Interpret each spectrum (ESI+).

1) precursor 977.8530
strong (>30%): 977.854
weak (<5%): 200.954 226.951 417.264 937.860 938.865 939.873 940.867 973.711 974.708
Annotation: Likely siloxane background ion. This scan alone may not settle the call. Confidence 0.93. Retention 842 s.

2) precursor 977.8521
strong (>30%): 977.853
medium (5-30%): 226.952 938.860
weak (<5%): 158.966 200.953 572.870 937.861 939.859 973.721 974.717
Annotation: Likely siloxane background ion. This scan alone may not settle the call. Confidence 0.93. Retention 797 s.

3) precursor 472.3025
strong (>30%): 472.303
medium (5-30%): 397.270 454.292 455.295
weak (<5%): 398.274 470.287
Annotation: Tentatively glycodeoxycholic acid, CC(CCC(=O)NCC(=O)O)C1CCC2C3CCC4CC(O)CCC4(C)C3CC(O)C12C (C26H43NO5, [M+Na]+). Likely class: Steroids and steroid derivatives. Confidence 0.68. Retention 646 s.
Structure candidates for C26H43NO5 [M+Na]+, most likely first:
glycodeoxycholic acid, CC(CCC(=O)NCC(=O)O)C1CCC2C3CCC4CC(O)CCC4(C)C3CC(O)C12C (0.68)
Glycoursodeoxycholic acid, CC(CCC(=O)NCC(=O)O)C1CCC2C3C(O)CC4CC(O)CCC4(C)C3CCC12C (0.04)
Glycohyodeoxycholic acid, CC(CCC(=O)NCC(=O)O)C1CCC2C3CC(O)C4CC(O)CCC4(C)C3CCC12C (0.04)
none of these (0.24)
Peak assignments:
397.270: C24H38NaO3+
454.292: C26H41NNaO4+
472.303: precursor

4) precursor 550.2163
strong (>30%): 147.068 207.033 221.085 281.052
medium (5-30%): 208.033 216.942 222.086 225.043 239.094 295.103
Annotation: Likely siloxane background ion. Confidence 0.95. Retention 873 s.

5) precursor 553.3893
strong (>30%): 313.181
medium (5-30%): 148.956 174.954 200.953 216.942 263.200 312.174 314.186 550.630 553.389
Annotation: Ion formula probably C30H58NaO5S+. This scan alone may not settle the call. Confidence 0.68. Retention 851 s.
Structure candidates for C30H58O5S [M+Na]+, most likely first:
Didodecyl 3,3'-sulphinylbispropionate, CCCCCCCCCCCCOC(=O)CC[S+]([O-])CCC(=O)OCCCCCCCCCCCC (0.24)
none of these (0.76)

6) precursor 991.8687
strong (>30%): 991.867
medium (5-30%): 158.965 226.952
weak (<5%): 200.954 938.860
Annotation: Likely siloxane background ion. This scan alone may not settle the call. Confidence 0.93. Retention 868 s.

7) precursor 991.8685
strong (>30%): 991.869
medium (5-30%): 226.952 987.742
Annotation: Likely siloxane background ion. This scan alone may not settle the call. Confidence 0.93. Retention 888 s.

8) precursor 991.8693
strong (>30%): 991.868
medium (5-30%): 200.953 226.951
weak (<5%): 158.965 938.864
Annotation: Likely siloxane background ion. This scan alone may not settle the call. Confidence 0.93. Retention 908 s.

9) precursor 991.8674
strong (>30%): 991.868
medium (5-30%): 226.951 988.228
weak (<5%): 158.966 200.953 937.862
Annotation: Likely siloxane background ion. This scan alone may not settle the call. Confidence 0.93. Retention 928 s.

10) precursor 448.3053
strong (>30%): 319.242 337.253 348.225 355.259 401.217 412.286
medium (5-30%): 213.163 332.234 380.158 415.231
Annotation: Ion formula probably C26H42NO5+. Some main peaks are unassigned, so the spectrum may be mixed. Retention 621 s.

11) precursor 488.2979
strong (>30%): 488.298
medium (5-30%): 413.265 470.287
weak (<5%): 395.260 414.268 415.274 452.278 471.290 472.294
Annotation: [M+Na]+ of C26H43NO6; probably glycocholic acid, CC(CCC(=O)NCC(=O)O)C1CCC2C3C(O)CC4CC(O)CCC4(C)C3CC(O)C12C or a near isomer. Likely class: Steroids and steroid derivatives. Confidence 0.81. Retention 595 s.
Structure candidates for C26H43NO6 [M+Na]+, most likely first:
glycocholic acid, CC(CCC(=O)NCC(=O)O)C1CCC2C3C(O)CC4CC(O)CCC4(C)C3CC(O)C12C (0.39)
CC(CCC(=O)NCC(=O)O)C1CCC2C3CC(O)C4CC(O)CCC4(C)C3CC(O)C12C (0.11)
CC(CCC(=O)NCC(=O)O)C1CCC2C3(O)CCC4CC(O)CCC4(C)C3CC(O)C12C (0.05)
none of these (0.45)
Peak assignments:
413.265: C24H38NaO4+
470.287: C26H41NNaO5+
488.298: precursor

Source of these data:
Source: Streptomyces
Instrument: Bruker maXis ESI Quadrupole TOF
Preparation in this study: Strains grown on YPM agar up to 14 days; agar cores extracted with MeOH, SPE (Evolute ABN), C18 UPLC with water/MeOH 0.1% formic acid gradient, Bruker maXis Q-TOF positive ESI, m/z 150-1550.
Sample metadata: medium: YPM agar; material: agar culture extract; extract: methanol, solid phase extraction
